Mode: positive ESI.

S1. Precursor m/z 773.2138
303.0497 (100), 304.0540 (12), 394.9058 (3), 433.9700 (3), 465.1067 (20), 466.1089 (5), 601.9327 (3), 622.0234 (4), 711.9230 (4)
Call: Tentatively CC1OC(OCC2OC(Oc3cc(O)c4c(=O)c(OC5OC(CO)C(O)C(O)C5O)c(-c5ccc(O)c(O)c5)oc4c3)C(O)C(O)C2O)C(O)C(O)C1O or a related isomer (C33H40O21, [M+H]+). Class: Flavonoids. Estimated probability 0.53. Retention 42 s.
Peak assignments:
  303.0497: C15H11O7+
  465.1067: C14H25O17+

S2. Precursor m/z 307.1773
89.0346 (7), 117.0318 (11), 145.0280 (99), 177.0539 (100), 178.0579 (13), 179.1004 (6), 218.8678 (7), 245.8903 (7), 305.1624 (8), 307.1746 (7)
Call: Likely Feruloyl agmatine, COc1cc(C=CC(=O)NCCCCNC(=N)N)ccc1O (C15H22N4O3, [M+H]+). Estimated probability 0.84. Retention 46 s.
Candidates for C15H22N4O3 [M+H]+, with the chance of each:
  Feruloyl agmatine, COc1cc(C=CC(=O)NCCCCNC(=N)N)ccc1O, p=84%
  none of these, p=16%
Peak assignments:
  89.0346: C2H5N2O2+
  145.0280: C9H5O2+
  177.0539: C10H9O3+ feruloyl acylium
  307.1746: C15H23N4O3+ precursor

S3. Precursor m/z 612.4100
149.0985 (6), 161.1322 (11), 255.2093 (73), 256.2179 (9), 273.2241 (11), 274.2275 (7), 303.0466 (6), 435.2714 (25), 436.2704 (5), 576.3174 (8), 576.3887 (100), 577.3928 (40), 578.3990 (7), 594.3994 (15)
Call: Ion formula probably C33H58NO9+. This ion alone may not settle the call. Estimated probability 0.87. Retention 140 s.
Peak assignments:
  161.1322: C12H17+
  255.2093: C19H27+
  435.2714: C25H39O6+
  436.2704: C24H38NO6+
  576.3887: C33H54NO7+
  594.3994: C33H56NO8+

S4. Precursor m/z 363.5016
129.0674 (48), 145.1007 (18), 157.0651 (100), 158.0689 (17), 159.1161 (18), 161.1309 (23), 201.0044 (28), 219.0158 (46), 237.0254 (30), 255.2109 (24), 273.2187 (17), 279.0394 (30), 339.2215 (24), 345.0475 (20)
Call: Low-mass fragments fit 159.1161 C12H15+, 145.1007 C11H13+. Retention 141 s.

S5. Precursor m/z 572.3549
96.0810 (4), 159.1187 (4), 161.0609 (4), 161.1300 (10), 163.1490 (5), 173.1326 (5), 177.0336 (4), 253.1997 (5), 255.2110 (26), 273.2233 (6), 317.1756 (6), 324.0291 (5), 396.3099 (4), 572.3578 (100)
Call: Low-mass fragments fit 173.1326 C13H17+, 96.0810 C6H10N+. Retention 166 s.

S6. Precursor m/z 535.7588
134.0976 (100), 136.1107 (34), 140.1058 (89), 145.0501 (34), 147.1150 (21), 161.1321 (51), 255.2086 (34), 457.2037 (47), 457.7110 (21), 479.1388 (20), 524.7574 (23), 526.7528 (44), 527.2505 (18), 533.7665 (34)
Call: Low-mass fragments fit 161.1321 C12H17+. Retention 169 s.

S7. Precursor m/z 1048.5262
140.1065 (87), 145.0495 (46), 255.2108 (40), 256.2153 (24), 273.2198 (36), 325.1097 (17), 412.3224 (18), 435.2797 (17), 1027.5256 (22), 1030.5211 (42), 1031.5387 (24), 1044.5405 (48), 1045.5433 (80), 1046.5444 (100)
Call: Ion formula probably C50H82NO22+. Retention 169 s.

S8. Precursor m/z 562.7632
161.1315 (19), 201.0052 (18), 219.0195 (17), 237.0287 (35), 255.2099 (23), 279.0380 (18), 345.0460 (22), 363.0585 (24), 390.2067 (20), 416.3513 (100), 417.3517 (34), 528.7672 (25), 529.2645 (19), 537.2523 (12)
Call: Low-mass fragments fit 161.1315 C12H17+. Retention 193 s.

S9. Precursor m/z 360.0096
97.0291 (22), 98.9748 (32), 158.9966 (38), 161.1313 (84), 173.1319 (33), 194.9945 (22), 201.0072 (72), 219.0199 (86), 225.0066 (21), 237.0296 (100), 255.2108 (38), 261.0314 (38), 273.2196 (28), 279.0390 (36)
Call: Likely metal adduct ion. Estimated probability 0.51. Retention 193 s.

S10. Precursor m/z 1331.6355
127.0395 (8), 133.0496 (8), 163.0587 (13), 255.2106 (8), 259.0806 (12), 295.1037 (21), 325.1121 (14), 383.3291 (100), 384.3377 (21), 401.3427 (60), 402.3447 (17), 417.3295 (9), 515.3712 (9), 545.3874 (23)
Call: Low-mass fragments fit 127.0395 C6H7O3+. Retention 194 s.

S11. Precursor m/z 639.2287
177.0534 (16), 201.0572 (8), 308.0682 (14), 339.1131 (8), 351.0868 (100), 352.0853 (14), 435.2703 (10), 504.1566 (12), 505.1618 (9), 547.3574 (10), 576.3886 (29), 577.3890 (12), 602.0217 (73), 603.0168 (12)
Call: Ion formula probably C36H35N2O9+. Estimated probability 0.63. Retention 200 s.
Candidates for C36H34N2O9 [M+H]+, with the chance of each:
  Tribulusamide B, COc1cc(C2Oc3c(OC)cc(C=CC(=O)NCCc4ccc(O)cc4)cc3C2C(=O)NCC(=O)c2ccc(O)cc2)ccc1O, p=38%
  none of these, p=62%
Peak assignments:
  177.0534: C10H9O3+
  339.1131: C22H15N2O2+
  351.0868: C20H15O6+
  504.1566: C35H22NO3+

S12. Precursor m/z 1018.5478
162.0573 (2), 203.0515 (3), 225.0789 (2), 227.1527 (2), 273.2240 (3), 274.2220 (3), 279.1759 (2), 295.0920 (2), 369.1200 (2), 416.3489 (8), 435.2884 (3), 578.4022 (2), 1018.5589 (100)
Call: Ion formula probably C50H84NO20+. This scan alone may not settle the call. Estimated probability 0.88. Retention 212 s.
Candidates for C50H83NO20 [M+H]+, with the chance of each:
  CC1CCC2(NC1)OC1CC3C4CCC5CC(OC6OC(CO)C(OC7OC(CO)C(O)C(OC8OCC(O)C(O)C8O)C7OC7CC(O)C(O)C(CO)O7)C(O)C6O)CCC5(C)C4CCC3(C)C1C2C, p=20%
  none of these, p=80%
Peak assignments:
  225.0789: C14H11NO2+•
  369.1200: C20H19NO6+•
  435.2884: C29H39O3+
  578.4022: C33H56NO7+
  1018.5589: C50H84NO20+ precursor

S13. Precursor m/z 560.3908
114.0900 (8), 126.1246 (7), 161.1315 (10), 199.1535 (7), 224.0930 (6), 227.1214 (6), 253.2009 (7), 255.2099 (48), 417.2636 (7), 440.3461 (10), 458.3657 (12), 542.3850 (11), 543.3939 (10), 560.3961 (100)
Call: Ion formula probably C33H54NO6+. Estimated probability 0.61. Retention 248 s.
Candidates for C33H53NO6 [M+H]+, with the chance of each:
  CC1CCC2(NC1)OC1CC3C4CC=C5CC(OC6OC(C)C(O)C(O)C6O)CCC5(C)C4CCC3(C)C1C2C, p=10%
  none of these, p=90%
Peak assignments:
  114.0900: C6H12NO+
  161.1315: C12H17+
  255.2099: C19H27+
  417.2636: C25H37O5+
  542.3850: C33H52NO5+
  543.3939: C33H53NO5+•
  560.3961: C33H54NO6+ precursor

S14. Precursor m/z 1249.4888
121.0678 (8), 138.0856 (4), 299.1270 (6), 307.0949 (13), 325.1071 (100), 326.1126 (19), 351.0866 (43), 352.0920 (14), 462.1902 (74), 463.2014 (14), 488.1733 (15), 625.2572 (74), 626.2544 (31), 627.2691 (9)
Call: [2M+H]+ of C36H36N2O8; probably Grossamide or its isomer, COc1cc(C2Oc3c(OC)cc(C=CC(=O)NCCc4ccc(O)cc4)cc3C2C(=O)NCCc2ccc(O)cc2)ccc1O or a near isomer. This ion alone may not settle the call. Estimated probability 0.80. Retention 279 s.

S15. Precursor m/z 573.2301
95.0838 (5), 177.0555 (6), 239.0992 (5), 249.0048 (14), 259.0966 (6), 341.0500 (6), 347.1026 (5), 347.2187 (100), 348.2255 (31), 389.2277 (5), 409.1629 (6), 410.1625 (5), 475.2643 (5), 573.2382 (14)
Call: A weak lead: SQMG 16:3, C25H42O11S, [M+Na]+. This ion alone may not settle the call. Estimated probability 0.78. Retention 322 s.
Peak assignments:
  177.0555: C10H9O3+
  341.0500: C9H18NaO10S+
  389.2277: C21H34NaO5+
  475.2643: C25H40NaO7+
  573.2382: C25H42NaO11S+ precursor

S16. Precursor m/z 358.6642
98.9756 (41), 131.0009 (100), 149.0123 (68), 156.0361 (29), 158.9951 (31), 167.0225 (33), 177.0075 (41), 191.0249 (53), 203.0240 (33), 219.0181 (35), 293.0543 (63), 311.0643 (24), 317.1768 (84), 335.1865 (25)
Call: Unassigned. Retention 354 s.

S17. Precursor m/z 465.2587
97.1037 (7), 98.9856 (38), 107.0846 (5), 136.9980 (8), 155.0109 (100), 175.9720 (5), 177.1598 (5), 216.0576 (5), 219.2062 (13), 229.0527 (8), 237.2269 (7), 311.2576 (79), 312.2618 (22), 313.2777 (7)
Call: Ion formula probably C22H42O8P+. This ion alone may not settle the call. Estimated probability 0.71. Retention 426 s.
Peak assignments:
  107.0846: C8H11+
  155.0109: C3H8O5P+
  311.2576: C19H35O3+

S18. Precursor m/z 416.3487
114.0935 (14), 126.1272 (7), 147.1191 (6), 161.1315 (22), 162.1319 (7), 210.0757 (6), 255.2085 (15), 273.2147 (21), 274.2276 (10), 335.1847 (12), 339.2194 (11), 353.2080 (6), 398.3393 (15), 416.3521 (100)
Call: [M+H]+ of C27H45NO2; probably Tomatidine, CC1CCC2(NC1)OC1CC3C4CCC5CC(O)CCC5(C)C4CCC3(C)C1C2C or a near isomer. Retention 457 s.

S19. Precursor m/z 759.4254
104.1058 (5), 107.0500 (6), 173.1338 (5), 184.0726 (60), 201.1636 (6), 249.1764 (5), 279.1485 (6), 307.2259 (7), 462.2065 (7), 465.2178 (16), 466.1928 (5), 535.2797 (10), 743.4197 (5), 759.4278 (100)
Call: Low-mass fragments fit 107.0500 C7H7O+, 104.1058 C5H14NO+. Retention 499 s.

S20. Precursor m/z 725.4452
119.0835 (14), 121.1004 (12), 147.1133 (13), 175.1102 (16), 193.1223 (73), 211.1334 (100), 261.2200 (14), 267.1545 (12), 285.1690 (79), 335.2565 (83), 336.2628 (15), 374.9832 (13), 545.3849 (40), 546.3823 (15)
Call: Precursor loses C6H12O6 to 545.3849. Low-mass fragments fit 121.1004 C9H13+. Retention 530 s.

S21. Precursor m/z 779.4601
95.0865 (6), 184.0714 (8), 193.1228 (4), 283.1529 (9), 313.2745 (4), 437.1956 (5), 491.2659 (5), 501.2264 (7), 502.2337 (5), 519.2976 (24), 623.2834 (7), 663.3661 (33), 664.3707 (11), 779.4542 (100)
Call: No annotation. Retention 534 s.

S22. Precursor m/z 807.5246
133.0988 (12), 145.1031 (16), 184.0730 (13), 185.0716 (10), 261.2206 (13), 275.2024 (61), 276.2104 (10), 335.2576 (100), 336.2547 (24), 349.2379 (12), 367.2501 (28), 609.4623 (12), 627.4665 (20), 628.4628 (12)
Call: Precursor loses C6H12O6 to 627.4665. Retention 540 s.

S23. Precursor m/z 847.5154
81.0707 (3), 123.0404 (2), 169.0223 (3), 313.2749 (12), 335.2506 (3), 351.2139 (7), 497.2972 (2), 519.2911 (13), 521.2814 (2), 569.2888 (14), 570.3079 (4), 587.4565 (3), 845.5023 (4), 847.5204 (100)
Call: Low-mass fragments fit 81.0707 C6H9+. Retention 542 s.

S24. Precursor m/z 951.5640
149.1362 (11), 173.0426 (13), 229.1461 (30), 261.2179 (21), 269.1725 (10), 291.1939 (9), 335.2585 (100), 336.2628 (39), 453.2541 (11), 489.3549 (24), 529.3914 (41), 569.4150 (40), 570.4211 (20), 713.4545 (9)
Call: Ion formula probably C51H83O16+. Estimated probability 0.80. Retention 580 s.
Peak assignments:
  269.1725: C15H25O4+
  291.1939: C18H27O3+
  335.2585: C21H35O3+
  453.2541: C35H33+
  489.3549: C30H49O5+
  529.3914: C33H53O5+
  569.4150: C36H57O5+

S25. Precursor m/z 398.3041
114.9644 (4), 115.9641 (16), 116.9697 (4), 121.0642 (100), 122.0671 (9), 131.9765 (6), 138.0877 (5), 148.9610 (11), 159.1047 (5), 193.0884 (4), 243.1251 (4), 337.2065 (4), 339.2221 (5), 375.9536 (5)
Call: Ion formula probably C26H40NO2+. Estimated probability 0.87. Retention 587 s.
Peak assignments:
  121.0642: C8H9O+

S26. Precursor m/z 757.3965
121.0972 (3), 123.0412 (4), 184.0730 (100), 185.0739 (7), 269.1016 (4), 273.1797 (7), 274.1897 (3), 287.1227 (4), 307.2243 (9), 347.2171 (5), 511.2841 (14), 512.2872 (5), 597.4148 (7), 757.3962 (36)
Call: Unassigned. Retention 638 s.

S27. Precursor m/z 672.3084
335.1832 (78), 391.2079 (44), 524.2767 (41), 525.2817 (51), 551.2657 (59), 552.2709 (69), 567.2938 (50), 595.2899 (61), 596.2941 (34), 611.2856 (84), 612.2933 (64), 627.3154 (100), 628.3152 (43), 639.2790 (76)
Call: Precursor loses C2H4O2 to 612.2933. Retention 799 s.

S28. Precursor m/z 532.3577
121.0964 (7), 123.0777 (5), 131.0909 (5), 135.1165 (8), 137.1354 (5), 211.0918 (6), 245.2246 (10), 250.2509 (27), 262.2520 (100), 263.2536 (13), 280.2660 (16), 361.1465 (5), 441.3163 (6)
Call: Low-mass fragments fit 135.1165 C10H15+, 121.0964 C4H13N2O2+. Retention 805 s.

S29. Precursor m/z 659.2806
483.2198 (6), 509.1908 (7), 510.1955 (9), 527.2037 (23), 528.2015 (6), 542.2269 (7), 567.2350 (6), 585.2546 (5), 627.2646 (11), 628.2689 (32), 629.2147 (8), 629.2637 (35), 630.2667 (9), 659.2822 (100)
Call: Ion formula probably C37H40N4NaO6+. Retention 821 s.

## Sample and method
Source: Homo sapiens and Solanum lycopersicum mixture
Mass spectrometer: maXis
Preparation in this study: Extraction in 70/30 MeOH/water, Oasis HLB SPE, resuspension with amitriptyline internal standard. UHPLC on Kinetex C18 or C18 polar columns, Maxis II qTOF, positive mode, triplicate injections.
Extract: 70/30 methanol/water, SPE Oasis HLB
Serum percent: 0
Material: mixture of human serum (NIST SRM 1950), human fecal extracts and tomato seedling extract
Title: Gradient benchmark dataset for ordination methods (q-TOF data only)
